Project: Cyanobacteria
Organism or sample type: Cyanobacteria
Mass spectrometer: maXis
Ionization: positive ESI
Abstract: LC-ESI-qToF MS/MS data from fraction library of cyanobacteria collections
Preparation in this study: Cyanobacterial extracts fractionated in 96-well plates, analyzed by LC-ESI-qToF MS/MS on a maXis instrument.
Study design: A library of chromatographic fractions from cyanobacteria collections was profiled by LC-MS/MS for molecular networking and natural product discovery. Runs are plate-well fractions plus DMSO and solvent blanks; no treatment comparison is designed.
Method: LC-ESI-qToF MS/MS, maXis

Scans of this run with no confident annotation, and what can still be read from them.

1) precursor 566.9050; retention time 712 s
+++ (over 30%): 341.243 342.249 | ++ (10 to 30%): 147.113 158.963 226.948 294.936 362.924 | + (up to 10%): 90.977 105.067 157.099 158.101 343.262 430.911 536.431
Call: Likely inorganic or metal-containing ion. This scan alone may not settle the call. (p = 0.51)

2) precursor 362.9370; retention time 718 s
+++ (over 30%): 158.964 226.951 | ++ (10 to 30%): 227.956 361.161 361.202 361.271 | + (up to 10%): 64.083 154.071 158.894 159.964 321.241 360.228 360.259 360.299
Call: Likely inorganic or metal-containing ion. (p = 0.80)

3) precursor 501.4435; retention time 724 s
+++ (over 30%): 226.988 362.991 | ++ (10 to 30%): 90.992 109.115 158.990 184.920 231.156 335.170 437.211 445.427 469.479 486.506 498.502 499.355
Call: Best ion formula, uncertain: C32H62KO+. Another ion of the same compound would help confirm this.
